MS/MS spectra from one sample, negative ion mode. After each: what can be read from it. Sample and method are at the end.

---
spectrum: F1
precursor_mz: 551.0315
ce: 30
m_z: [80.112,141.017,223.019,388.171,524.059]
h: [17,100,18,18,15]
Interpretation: Probably not a sample metabolite as such: salt cluster ion, C14H21O14Na6-. This scan alone may not settle the call. Estimated probability 0.92. Eluted at 23.9 min.

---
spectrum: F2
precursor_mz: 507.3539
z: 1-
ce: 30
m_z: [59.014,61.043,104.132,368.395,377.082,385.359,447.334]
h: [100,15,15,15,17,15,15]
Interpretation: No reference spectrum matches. Ranked ion formulas (unconfirmed): C26H51O9-, score 0.63; C27H47N4O5-, score 0.09. If C26H51O9-: fragments: 447.334 C24H47O7-, 59.014 C2H3O2-. Neutral losses: C2H4O2 to 447.334. Eluted at 23.9 min.

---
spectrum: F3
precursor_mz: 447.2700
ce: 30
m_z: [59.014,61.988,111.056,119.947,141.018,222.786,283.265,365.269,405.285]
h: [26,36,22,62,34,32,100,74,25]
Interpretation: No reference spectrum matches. No formula scored well. Eluted at 23.9 min.

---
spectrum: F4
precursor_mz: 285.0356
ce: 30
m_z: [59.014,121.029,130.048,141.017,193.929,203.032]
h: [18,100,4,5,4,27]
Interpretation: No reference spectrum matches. Ranked ion formulas (unconfirmed): C10H9N2O8-, score 0.09. The spectrum may be mixed. Eluted at 24.0 min.

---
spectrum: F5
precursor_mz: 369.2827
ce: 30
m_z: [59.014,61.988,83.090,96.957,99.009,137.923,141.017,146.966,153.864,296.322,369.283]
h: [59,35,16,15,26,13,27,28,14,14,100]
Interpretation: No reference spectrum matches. No formula scored well. The spectrum may be mixed. Eluted at 24.0 min.

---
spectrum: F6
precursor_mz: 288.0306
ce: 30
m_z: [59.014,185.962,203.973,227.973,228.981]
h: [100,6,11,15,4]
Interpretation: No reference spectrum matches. Ranked ion formulas (unconfirmed): C7H15NO7PS-, score 0.09. The spectrum may be mixed. Eluted at 24.0 min.

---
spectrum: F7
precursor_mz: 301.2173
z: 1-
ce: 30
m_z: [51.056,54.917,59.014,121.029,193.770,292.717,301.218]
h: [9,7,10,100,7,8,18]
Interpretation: Ion formula probably C20H29O2-. Estimated probability 0.81. The spectrum may be mixed. Eluted at 24.0 min.
Peak assignments: 59.014 = C2H3O2- | 121.029 = C7H5O2- | 301.218 = C20H29O2- (precursor)

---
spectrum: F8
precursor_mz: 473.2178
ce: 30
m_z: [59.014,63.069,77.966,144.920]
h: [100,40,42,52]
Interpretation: Ion formula probably C26H33O8-. Eluted at 24.0 min.

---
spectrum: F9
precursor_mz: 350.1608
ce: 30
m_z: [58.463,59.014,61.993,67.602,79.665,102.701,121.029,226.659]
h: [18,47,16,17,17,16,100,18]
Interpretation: Ion C18H24NO6-, likely [M-H]- of C18H25NO6; structure open. Estimated probability 0.70. The spectrum may be mixed. Eluted at 24.0 min.
Peak assignments: 59.014 = C2H3O2- | 121.029 = C7H5O2-

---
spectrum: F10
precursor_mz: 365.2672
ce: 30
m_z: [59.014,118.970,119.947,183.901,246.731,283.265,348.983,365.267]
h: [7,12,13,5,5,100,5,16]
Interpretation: Ion formula probably C20H38NaO4-. This ion alone may not settle the call. Estimated probability 0.80. Eluted at 24.0 min.
Peak assignments: 59.014 = C2H3O2- | 283.265 = C18H35O2- | 365.267 = C20H38NaO4- (precursor)

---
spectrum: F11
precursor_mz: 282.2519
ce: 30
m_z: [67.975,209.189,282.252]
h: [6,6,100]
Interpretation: Ion formula probably C18H33O2-. The selected precursor is its M+1 isotope peak. Eluted at 24.0 min.

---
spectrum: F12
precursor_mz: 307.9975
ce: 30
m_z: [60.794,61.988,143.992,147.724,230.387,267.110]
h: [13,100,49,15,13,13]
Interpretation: Probably not a sample metabolite as such: salt cluster ion, C6H9NO9Na3-. This scan alone may not settle the call. Estimated probability 0.94. Eluted at 24.1 min.

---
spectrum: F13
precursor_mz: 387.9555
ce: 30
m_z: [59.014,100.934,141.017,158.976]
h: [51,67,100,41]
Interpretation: Likely inorganic or metal-containing ion. This scan alone may not settle the call. Estimated probability 0.78. The spectrum may be mixed. Eluted at 24.1 min.

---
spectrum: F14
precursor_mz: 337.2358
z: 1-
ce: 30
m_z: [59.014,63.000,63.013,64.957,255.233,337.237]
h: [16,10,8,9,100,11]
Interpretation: Ion formula probably C18H34NaO4-. This ion alone may not settle the call. Estimated probability 0.90. Eluted at 24.1 min.
Peak assignments: 59.014 = C2H3O2- | 255.233 = C16H31O2- | 337.237 = C18H34NaO4- (precursor)

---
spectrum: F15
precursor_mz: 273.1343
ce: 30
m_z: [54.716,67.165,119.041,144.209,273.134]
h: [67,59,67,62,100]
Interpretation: Ion formula probably C13H21O6-. This scan alone may not settle the call. Some main peaks are unassigned, so the spectrum may be mixed. Eluted at 24.1 min.

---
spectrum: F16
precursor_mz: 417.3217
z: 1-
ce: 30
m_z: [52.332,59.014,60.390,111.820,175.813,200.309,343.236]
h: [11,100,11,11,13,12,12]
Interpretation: Ion formula C23H45O6-; adduct and structure open. Estimated probability 0.95. Eluted at 24.1 min.
Peak assignments: 59.014 = C2H3O2-

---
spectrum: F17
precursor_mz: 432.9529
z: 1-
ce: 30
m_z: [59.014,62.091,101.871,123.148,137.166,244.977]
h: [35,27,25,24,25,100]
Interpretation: Likely inorganic or metal-containing ion. This scan alone may not settle the call. Estimated probability 0.78. Eluted at 24.1 min.

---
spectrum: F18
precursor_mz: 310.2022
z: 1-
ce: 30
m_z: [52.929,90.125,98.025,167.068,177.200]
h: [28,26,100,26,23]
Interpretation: Ion formula probably C17H28NO4-. Eluted at 24.1 min.

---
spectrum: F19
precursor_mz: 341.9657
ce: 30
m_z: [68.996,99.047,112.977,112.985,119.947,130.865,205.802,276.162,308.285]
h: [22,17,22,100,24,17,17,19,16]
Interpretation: Likely inorganic or metal-containing ion. Estimated probability 0.65. Eluted at 24.1 min.

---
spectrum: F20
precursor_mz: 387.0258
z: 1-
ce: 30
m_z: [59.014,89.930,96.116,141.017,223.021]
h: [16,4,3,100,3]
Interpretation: Probably not a sample metabolite as such: salt cluster ion, C10H15O10Na4-. Estimated probability 0.89. Eluted at 24.1 min.

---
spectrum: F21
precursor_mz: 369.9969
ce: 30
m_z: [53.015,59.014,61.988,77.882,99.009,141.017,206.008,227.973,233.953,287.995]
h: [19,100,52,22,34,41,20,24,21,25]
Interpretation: Probably not a sample metabolite as such: magnesium adduct ion, MgC16H9NO6Cl-. Estimated probability 0.51. The spectrum may be mixed. Eluted at 24.1 min.

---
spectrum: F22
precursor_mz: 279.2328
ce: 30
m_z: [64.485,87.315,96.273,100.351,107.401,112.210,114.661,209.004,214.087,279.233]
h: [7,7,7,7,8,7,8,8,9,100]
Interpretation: Ion formula C18H31O2-; adduct and structure open. This scan alone may not settle the call. Eluted at 24.1 min.

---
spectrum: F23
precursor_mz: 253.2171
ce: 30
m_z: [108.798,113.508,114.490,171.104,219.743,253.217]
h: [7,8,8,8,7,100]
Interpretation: Ion formula probably C16H29O2-. This scan alone may not settle the call. Eluted at 24.1 min.

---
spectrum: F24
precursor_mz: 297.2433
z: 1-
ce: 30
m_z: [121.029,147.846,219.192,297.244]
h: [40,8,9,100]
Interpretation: Ion C18H33O3-, likely [M-H]- of C18H34O3; structure open. The spectrum may be mixed. Eluted at 24.1 min.

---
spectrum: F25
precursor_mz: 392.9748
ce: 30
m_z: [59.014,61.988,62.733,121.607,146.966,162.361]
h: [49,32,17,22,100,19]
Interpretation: Probably not a sample metabolite as such: salt cluster ion, C6H9N2O12Na4-. Estimated probability 0.94. The spectrum may be mixed. Eluted at 24.1 min.

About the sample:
Source: Caenorhabditis elegans
Acquired on: Thermo Orbitrap ID-X Tribrid
Sample metadata: medium: NGM plates with OP50, 51 mM NaCl; method: negative mode lipidomics, C18; time: day 1 adult; genotype: osm-8(dr170) ptr-23(dr180) double mutant; material: whole worms (day 1 adults); sample source: C.Elegans tissue
Data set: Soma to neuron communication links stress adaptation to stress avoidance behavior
